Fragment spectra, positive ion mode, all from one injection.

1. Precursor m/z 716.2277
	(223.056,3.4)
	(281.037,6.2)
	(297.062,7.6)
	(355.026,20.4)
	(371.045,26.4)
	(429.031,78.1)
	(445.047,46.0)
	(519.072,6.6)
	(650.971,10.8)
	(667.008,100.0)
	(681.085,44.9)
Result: Reads as siloxane background ion. This scan alone may not settle the call. (p = 0.93). RT 15.1 min.

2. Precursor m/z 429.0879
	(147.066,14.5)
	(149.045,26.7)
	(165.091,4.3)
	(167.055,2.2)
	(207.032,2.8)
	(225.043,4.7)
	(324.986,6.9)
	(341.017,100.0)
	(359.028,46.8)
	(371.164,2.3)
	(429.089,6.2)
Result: Reads as siloxane background ion. (p = 0.95). RT 15.4 min.

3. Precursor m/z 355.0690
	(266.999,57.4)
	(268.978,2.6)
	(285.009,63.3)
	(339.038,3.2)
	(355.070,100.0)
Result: Reads as siloxane background ion. (p = 0.95). RT 15.2 min.

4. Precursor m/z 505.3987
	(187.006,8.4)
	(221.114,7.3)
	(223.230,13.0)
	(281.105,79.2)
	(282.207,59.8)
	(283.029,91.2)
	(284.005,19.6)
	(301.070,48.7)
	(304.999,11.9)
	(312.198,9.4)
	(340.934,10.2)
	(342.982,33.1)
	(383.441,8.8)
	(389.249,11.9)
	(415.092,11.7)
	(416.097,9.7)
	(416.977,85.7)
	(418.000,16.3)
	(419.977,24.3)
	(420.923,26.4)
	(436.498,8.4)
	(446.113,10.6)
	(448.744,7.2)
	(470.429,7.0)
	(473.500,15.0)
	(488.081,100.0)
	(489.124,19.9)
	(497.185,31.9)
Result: Tentative composition C30H53N2O4+. This scan alone may not settle the call. Much of the strong signal is not assigned to this ion. RT 15.5 min.

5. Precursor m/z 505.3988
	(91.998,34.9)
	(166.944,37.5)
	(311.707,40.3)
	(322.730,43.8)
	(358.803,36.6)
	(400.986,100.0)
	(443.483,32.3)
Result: Tentative composition C30H53N2O4+. This scan alone may not settle the call. RT 15.3 min.

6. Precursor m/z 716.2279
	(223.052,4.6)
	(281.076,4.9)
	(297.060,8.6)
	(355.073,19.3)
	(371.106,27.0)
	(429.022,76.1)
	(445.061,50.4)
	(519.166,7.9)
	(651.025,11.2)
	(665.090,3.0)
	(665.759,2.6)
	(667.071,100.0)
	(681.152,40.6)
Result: Reads as siloxane background ion. This scan alone may not settle the call. (p = 0.93). RT 15.3 min.

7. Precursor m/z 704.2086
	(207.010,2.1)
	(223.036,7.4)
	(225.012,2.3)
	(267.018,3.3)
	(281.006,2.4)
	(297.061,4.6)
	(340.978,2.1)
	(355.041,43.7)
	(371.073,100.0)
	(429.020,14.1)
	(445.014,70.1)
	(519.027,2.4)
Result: Reads as siloxane background ion. This scan alone may not settle the call. (p = 0.93). RT 15.3 min.

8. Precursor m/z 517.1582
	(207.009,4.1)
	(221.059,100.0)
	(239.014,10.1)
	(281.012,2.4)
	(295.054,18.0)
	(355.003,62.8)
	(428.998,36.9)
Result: Reads as siloxane background ion. This scan alone may not settle the call. (p = 0.93). RT 15.6 min.

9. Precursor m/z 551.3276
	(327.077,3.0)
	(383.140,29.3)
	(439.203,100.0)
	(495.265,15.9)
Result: Tentatively bis(2,4-ditert-butylphenyl) phenyl phosphate, CC(C)(C)c1ccc(OP(=O)(Oc2ccccc2)Oc2ccc(C(C)(C)C)cc2C(C)(C)C)c(C(C)(C)C)c1 (C34H47O4P, [M+H]+). Likely class: Organic phosphoric acids and derivatives. (p = 0.55). RT 15.3 min.
Possible structures for C34H47O4P [M+H]+ (probability): bis(2,4-ditert-butylphenyl) phenyl phosphate, CC(C)(C)c1ccc(OP(=O)(Oc2ccccc2)Oc2ccc(C(C)(C)C)cc2C(C)(C)C)c(C(C)(C)C)c1: 55%; other: 45%
Peak formulas, by exact mass: m/z 495.265 C30H40O4P+ loss of C4H8; m/z 439.203 C26H32O4P+; m/z 383.140 C22H24O4P+

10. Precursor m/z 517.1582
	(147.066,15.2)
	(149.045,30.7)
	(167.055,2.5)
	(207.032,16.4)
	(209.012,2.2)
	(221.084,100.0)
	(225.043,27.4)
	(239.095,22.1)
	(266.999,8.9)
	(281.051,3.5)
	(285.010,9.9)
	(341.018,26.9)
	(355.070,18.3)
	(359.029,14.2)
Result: Reads as siloxane background ion. (p = 0.95). RT 15.6 min.

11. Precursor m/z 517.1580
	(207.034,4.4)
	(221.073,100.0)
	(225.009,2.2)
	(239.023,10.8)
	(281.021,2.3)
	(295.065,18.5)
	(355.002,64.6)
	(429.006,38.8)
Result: Reads as siloxane background ion. This scan alone may not settle the call. (p = 0.93). RT 15.5 min.

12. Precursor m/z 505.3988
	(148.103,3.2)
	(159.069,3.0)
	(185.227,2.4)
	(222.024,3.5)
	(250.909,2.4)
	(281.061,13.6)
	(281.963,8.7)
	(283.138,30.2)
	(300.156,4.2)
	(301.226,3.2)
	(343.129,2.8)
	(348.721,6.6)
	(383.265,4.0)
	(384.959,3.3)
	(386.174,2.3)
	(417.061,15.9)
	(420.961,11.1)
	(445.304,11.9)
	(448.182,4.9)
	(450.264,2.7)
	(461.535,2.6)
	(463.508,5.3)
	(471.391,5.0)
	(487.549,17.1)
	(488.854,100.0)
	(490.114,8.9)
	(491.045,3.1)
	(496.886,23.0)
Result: Tentative composition C30H53N2O4+. This scan alone may not settle the call. Much of the strong signal is not assigned to this ion. RT 15.3 min.

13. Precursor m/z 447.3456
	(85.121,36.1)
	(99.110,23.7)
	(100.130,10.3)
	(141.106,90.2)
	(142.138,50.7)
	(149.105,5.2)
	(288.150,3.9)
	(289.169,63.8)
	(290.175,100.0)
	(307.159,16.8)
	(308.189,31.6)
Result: Tentative composition C28H47O4+. This scan alone may not settle the call. Much of the strong signal is not assigned to this ion. RT 15.4 min.

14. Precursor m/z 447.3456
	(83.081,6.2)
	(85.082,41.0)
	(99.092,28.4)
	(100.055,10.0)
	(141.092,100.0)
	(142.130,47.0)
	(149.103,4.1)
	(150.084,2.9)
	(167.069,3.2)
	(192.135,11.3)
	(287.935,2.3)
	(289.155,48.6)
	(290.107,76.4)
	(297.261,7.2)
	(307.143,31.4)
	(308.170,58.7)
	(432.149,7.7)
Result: Tentative composition C28H47O4+. This scan alone may not settle the call. Much of the strong signal is not assigned to this ion. RT 15.2 min.

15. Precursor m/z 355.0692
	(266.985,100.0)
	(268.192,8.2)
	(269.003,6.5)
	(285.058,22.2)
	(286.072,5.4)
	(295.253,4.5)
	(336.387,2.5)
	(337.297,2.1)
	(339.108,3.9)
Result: Reads as siloxane background ion. This scan alone may not settle the call. (p = 0.93). RT 15.4 min.

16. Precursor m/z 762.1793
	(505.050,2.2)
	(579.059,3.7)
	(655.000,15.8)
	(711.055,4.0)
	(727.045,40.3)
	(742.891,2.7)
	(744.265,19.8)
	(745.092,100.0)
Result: Reads as siloxane background ion. This scan alone may not settle the call. (p = 0.93). RT 14.9 min.

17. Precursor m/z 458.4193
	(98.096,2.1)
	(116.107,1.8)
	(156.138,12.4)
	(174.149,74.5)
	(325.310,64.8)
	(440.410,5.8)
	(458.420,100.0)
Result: Tentative composition C27H56NO4+. This scan alone may not settle the call. (p = 0.86). RT 15.0 min.
Peak formulas, by exact mass: m/z 458.420 precursor; m/z 440.410 C27H54NO3+ loss of H2O; m/z 325.310 C21H41O2+; m/z 174.149 C9H20NO2+; m/z 156.138 C9H18NO+

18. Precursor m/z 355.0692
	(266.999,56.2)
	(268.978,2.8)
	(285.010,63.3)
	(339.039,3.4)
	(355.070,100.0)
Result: Reads as siloxane background ion. (p = 0.95). RT 15.4 min.

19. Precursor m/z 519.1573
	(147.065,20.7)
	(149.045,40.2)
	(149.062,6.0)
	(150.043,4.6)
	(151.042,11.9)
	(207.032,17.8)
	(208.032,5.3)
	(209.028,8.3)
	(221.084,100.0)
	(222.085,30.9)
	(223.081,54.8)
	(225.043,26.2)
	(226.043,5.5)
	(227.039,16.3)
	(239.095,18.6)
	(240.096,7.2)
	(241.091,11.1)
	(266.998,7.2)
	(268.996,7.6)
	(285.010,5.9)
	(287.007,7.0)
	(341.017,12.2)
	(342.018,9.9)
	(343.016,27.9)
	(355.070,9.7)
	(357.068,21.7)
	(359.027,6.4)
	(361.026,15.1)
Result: Reads as siloxane background ion. (p = 0.95). RT 15.6 min.

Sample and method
Acquired on: LTQ Velos ETD
Run type: pooled QC
Method: lipidomics LC-MS/MS positive mode
Study: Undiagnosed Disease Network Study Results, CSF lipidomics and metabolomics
